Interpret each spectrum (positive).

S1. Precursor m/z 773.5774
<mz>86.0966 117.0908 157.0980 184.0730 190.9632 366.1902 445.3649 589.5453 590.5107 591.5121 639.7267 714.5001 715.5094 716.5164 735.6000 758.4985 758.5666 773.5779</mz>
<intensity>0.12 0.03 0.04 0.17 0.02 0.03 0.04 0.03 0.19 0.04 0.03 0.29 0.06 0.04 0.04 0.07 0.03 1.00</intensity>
C40H83N2NaO8P+; most likely C40H83N2O8P as [M+Na]+. No structure assigned. A better scan would help confirm this. tR 14.5 min.
Fragment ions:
  86.0966 = C5H12N+
  117.0908 = C6H13O2+
  714.5001 = C37H74NNaO8P+ loss of C3H9N
  716.5164 = C37H76NNaO8P+ loss of C3H7N
  773.5779 = C40H83N2NaO8P+ (precursor)

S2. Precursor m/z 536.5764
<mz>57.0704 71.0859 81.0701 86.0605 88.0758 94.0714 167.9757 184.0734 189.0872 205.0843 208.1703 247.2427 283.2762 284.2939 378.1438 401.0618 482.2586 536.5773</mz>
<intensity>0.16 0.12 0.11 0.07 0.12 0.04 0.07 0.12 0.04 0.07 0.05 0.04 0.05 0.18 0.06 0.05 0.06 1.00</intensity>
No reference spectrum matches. No formula scored well. Small ions: 88.0758 C4H10NO+, 86.0605 C4H8NO+, 81.0701 C6H9+, 71.0859 C5H11+, 57.0704 C4H9+. tR 14.6 min.

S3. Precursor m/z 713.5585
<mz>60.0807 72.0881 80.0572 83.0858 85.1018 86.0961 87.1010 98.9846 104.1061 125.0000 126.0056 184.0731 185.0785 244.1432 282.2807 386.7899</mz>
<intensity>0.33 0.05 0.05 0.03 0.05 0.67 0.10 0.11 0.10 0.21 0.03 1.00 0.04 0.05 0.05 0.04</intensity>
Best ion formula, uncertain: C40H78N2O6P+. tR 14.6 min.
Fragment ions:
  60.0807 = C3H10N+
  85.1018 = C6H13+
  86.0961 = C5H12N+
  98.9846 = H4O4P+
  104.1061 = C5H14NO+
  125.0000 = C2H6O4P+
  184.0731 = C5H15NO4P+

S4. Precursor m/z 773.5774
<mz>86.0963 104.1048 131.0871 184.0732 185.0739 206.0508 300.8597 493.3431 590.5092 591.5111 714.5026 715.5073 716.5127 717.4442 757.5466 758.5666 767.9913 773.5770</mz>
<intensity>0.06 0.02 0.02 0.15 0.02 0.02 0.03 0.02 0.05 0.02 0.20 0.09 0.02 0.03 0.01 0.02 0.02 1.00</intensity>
C40H83N2NaO8P+; most likely C40H83N2O8P as [M+Na]+. No structure assigned. A better scan would help confirm this. tR 14.6 min.
Fragment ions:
  86.0963 = C5H12N+
  590.5092 = C35H69NNaO4+ loss of C5H14NO4P
  714.5026 = C37H74NNaO8P+ loss of C3H9N
  757.5466 = C39H79N2NaO8P+ loss of CH4
  773.5770 = C40H83N2NaO8P+ (precursor)

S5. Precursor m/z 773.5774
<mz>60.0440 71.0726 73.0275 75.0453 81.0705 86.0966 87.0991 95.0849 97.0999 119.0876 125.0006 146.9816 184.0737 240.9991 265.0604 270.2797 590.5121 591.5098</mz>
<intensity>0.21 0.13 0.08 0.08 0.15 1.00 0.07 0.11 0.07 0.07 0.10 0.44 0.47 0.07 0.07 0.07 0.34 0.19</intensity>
Best ion formula, uncertain: C42H82N2O8P+. tR 14.6 min.
Fragment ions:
  60.0440 = C2H6NO+
  73.0275 = C3H5O2+
  81.0705 = C6H9+
  86.0966 = C5H12N+
  95.0849 = C7H11+
  125.0006 = C2H6O4P+
  184.0737 = C5H15NO4P+
  270.2797 = C17H36NO+
  590.5121 = C37H68NO4+ loss of C5H14NO4P

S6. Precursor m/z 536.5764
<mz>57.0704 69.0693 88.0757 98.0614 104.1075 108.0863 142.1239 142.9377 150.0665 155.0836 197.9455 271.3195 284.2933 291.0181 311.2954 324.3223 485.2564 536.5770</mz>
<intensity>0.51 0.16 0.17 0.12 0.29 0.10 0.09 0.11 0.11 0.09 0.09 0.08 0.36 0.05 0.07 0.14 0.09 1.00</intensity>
C36H74NO+; most likely C36H73NO as [M+H]+. No structure assigned. tR 14.6 min.
Fragment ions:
  57.0704 = C4H9+
  69.0693 = C5H9+
  88.0757 = C4H10NO+
  104.1075 = C5H14NO+
  284.2933 = C18H38NO+
  536.5770 = C36H74NO+ (precursor)
Ranked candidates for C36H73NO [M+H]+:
  N-octadecyloctadecanamide, CCCCCCCCCCCCCCCCCCNC(=O)CCCCCCCCCCCCCCCCC 0.37
  16-methyl-N-(16-methylheptadecyl)heptadecanamide, CC(C)CCCCCCCCCCCCCCCNC(=O)CCCCCCCCCCCCCCC(C)C 0.17
  other 0.46

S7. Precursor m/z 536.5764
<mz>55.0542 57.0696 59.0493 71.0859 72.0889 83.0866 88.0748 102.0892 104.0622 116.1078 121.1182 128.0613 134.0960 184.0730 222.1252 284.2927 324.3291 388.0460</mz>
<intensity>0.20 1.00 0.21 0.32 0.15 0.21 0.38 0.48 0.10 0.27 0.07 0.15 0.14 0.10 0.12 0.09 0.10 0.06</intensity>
Best ion formula, uncertain: C36H74NO+. tR 14.6 min.
Fragment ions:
  55.0542 = C4H7+
  57.0696 = C4H9+
  59.0493 = C3H7O+
  71.0859 = C5H11+
  88.0748 = C4H10NO+
  116.1078 = C6H14NO+
Ranked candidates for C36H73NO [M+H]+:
  hexatriacontanamide, CCCCCCCCCCCCCCCCCCCCCCCCCCCCCCCCCCCC(N)=O 0.14
  other 0.86

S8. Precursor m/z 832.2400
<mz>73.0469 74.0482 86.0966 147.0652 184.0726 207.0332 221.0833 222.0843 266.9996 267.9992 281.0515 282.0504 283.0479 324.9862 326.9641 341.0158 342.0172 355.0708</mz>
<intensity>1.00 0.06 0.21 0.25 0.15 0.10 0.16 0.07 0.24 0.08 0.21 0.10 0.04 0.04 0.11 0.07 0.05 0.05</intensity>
Likely siloxane background ion. tR 14.6 min.

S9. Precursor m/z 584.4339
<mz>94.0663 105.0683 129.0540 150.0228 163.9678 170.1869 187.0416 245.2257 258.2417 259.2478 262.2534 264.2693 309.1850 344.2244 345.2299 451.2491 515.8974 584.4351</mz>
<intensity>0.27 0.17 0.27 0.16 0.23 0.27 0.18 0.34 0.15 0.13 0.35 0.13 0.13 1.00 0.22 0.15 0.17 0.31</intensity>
Best ion formula, uncertain: C33H62NO5S+. tR 14.6 min.
Fragment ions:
  129.0540 = C6H9O3+
  150.0228 = C4H8NO3S+
  187.0416 = C8H11O3S+
  245.2257 = C18H29+
  258.2417 = C15H32NO2+
  262.2534 = C18H32N+
  264.2693 = C18H34N+
  309.1850 = C21H25O2+
  344.2244 = C18H34NO3S+
  584.4351 = C33H62NO5S+ (precursor)

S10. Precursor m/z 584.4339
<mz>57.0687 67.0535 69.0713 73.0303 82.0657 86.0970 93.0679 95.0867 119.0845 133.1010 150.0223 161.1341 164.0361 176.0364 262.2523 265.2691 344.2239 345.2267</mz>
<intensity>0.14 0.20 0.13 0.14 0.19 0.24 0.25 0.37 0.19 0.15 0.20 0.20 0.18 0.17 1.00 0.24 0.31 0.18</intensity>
Best ion formula, uncertain: C33H62NO5S+. tR 14.6 min.

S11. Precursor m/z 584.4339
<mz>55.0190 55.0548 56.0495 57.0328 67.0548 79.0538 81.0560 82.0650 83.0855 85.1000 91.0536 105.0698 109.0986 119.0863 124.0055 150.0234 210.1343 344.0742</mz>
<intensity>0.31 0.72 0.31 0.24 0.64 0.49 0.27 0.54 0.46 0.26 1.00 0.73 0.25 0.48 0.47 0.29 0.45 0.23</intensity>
Best ion formula, uncertain: C33H62NO5S+. A better scan would help confirm this. tR 14.6 min.
Fragment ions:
  55.0548 = C4H7+
  56.0495 = C3H6N+
  57.0328 = C3H5O+
  67.0548 = C5H7+
  79.0538 = C6H7+
  82.0650 = C5H8N+
  83.0855 = C6H11+
  91.0536 = C7H7+
  105.0698 = C8H9+
  119.0863 = C9H11+
  124.0055 = C2H6NO3S+
  210.1343 = C8H20NO5+
Ranked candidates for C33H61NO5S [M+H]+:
  CCCCCC=CCCCCCCCC(=O)NC(CS(=O)(=O)O)C(O)C=CCCC=CCCCCCCCCC 0.11
  other 0.89

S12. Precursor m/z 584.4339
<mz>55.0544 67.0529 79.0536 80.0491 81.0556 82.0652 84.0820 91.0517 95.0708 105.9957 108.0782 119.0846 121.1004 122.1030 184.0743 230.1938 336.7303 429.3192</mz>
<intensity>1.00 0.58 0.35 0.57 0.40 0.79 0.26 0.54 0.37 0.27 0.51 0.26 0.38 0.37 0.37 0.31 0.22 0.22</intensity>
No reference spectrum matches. No formula scored well. Small ions: 121.1004 C9H13+, 119.0846 C9H11+, 82.0652 C5H8N+, 80.0491 C5H6N+, 79.0536 C6H7+, 55.0544 C4H7+. tR 14.7 min.

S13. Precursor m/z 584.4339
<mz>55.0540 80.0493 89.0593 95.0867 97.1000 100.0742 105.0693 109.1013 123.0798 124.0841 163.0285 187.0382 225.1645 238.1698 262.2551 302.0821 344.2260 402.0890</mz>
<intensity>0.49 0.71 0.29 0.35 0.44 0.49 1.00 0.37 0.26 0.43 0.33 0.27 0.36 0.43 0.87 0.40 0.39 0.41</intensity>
Best ion formula, uncertain: C33H62NO5S+. A better scan would help confirm this. tR 14.7 min.

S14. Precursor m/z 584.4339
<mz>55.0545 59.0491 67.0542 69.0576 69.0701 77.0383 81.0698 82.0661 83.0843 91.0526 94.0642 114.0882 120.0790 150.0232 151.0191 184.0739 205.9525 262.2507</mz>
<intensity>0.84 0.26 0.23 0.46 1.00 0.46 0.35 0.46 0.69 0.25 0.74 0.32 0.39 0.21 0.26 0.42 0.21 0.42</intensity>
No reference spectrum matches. No formula scored well. Small ions: 94.0642 C6H8N+, 81.0698 C6H9+, 77.0383 C6H5+, 69.0701 C5H9+, 67.0542 C5H7+, 59.0491 C3H7O+, 55.0545 C4H7+. tR 14.7 min.

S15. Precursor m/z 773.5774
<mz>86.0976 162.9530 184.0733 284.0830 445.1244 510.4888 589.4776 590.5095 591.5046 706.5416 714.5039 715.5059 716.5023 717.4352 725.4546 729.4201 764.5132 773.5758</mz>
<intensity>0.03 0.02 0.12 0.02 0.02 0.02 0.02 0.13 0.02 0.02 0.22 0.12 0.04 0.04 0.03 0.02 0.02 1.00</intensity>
C40H83N2NaO8P+; most likely C40H83N2O8P as [M+Na]+. No structure assigned. A better scan would help confirm this. tR 14.7 min.
Fragment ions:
  162.9530 = C2N2O5P+
  510.4888 = C32H64NO3+
  590.5095 = C35H69NNaO4+ loss of C5H14NO4P
  706.5416 = C38H77NO8P+ loss of C2H6NNa
  714.5039 = C37H74NNaO8P+ loss of C3H9N
  773.5758 = C40H83N2NaO8P+ (precursor)

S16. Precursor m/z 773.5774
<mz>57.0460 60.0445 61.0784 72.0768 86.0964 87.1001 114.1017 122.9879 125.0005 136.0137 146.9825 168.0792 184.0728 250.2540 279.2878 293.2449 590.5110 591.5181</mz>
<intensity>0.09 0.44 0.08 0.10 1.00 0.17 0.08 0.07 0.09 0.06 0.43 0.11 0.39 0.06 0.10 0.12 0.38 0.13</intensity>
Best ion formula, uncertain: C42H82N2O8P+. tR 14.7 min.
Fragment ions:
  60.0445 = C2H6NO+
  86.0964 = C5H12N+
  125.0005 = C2H6O4P+
  168.0792 = C5H15NO3P+
  184.0728 = C5H15NO4P+
  250.2540 = C17H32N+
  293.2449 = C14H33N2O4+

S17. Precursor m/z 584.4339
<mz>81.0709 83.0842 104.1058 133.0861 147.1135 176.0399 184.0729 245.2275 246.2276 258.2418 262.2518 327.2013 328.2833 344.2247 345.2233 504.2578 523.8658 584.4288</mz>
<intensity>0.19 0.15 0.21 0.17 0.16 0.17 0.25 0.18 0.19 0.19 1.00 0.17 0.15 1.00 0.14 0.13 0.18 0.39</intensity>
Best ion formula, uncertain: C33H62NO5S+. tR 14.7 min.
Fragment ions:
  184.0729 = C9H12O4+•
  245.2275 = C18H29+
  258.2418 = C15H32NO2+
  262.2518 = C18H32N+
  328.2833 = C19H38NO3+
  344.2247 = C18H34NO3S+
  584.4288 = C33H62NO5S+ (precursor)
Ranked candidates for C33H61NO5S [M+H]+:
  CCCCCC=CCCCCCCCC(=O)NC(CS(=O)(=O)O)C(O)C=CCCC=CCCCCCCCCC 0.14
  other 0.86

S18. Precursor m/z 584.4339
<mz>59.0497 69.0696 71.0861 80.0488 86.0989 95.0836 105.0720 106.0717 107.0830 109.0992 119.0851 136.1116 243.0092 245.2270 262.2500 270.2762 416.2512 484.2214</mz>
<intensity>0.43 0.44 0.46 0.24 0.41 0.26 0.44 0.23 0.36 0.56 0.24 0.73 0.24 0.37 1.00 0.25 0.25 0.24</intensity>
Best ion formula, uncertain: C33H62NO5S+. A better scan would help confirm this. tR 14.7 min.

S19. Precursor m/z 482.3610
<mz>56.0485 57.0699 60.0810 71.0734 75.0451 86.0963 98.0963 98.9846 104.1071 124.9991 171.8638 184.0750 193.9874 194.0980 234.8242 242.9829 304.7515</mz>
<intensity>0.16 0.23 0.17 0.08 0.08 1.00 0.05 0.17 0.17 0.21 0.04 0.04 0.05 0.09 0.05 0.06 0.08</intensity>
C24H53NO6P+; most likely C24H52NO6P as [M+H]+. No structure assigned. Class: Glycerophospholipids. tR 14.7 min.
Fragment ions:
  56.0485 = C3H6N+
  57.0699 = C4H9+
  60.0810 = C3H10N+
  86.0963 = C5H12N+
  98.0963 = C6H12N+
  98.9846 = H4O4P+
  104.1071 = C5H14NO+
  124.9991 = C2H6O4P+

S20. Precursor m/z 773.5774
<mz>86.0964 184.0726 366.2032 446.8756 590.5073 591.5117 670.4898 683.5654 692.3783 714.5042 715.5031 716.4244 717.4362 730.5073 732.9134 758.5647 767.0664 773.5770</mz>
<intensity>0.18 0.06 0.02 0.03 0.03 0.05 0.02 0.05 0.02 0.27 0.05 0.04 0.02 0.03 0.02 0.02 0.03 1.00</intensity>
C40H83N2NaO8P+; most likely C40H83N2O8P as [M+Na]+. No structure assigned. A better scan would help confirm this. tR 14.7 min.
Fragment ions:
  86.0964 = C5H12N+
  714.5042 = C37H74NNaO8P+ loss of C3H9N
  715.5031 = C36H73N2NaO8P+ loss of C4H10
  773.5770 = C40H83N2NaO8P+ (precursor)

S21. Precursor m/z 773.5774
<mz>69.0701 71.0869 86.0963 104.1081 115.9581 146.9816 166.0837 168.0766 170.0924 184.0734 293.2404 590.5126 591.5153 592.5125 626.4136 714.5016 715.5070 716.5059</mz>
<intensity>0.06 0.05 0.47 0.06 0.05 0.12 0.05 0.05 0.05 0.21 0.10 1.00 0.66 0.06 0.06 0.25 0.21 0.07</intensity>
C40H83N2NaO8P+; most likely C40H83N2O8P as [M+Na]+. No structure assigned. tR 14.7 min.
Fragment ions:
  69.0701 = C5H9+
  86.0963 = C5H12N+
  146.9816 = C2H5NaO4P+
  166.0837 = C7H13NNaO2+
  714.5016 = C37H74NNaO8P+ loss of C3H9N

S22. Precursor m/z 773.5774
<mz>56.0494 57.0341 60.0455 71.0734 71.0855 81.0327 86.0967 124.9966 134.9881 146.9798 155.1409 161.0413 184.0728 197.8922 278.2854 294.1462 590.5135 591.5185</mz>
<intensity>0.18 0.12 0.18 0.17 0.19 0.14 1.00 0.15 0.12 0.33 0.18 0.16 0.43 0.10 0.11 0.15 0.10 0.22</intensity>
C40H83N2NaO8P+; most likely C40H83N2O8P as [M+Na]+. No structure assigned. A better scan would help confirm this. tR 14.7 min.
Fragment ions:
  56.0494 = C3H6N+
  57.0341 = C3H5O+
  71.0855 = C5H11+
  81.0327 = C5H5O+
  86.0967 = C5H12N+
  161.0413 = C4H10NaO5+
  278.2854 = C19H36N+

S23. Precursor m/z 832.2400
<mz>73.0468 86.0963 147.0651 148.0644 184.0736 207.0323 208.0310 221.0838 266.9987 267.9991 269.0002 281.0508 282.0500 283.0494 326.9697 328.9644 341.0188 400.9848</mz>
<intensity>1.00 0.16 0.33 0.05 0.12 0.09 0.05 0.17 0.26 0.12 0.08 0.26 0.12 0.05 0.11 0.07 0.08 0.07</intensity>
Likely siloxane background ion. tR 14.8 min.

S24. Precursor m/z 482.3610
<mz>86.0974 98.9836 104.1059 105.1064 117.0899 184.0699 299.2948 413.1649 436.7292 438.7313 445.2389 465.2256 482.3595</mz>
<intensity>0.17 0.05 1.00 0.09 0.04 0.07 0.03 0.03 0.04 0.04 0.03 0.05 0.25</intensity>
Likely the lipid LPC O-16:0 (C24H52NO6P, [M+H]+). A better scan would help confirm this. tR 14.8 min.
Fragment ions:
  86.0974 = C5H12N+
  98.9836 = H4O4P+
  104.1059 = C5H14NO+
  482.3595 = C24H53NO6P+ (precursor)

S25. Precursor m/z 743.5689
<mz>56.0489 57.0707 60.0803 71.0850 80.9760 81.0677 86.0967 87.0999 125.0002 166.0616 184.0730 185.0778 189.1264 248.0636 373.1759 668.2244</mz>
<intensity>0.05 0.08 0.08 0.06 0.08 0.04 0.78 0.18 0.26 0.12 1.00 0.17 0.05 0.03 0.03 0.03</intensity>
Best ion formula, uncertain: C41H80N2O7P+. A better scan would help confirm this. tR 14.8 min.
Fragment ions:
  56.0489 = C3H6N+
  57.0707 = C4H9+
  60.0803 = C3H10N+
  71.0850 = C5H11+
  86.0967 = C5H12N+
  125.0002 = C2H6O4P+
  166.0616 = C9H10O3+•
  184.0730 = C5H15NO4P+
  189.1264 = C13H17O+

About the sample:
Organism or sample type: Tunicata
Instrument: 6545 Q-TOF LC/MS
Preparation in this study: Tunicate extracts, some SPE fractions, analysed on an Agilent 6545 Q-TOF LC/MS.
Method: Agilent 6545 Q-TOF LC/MS
Material: tunicate
Study: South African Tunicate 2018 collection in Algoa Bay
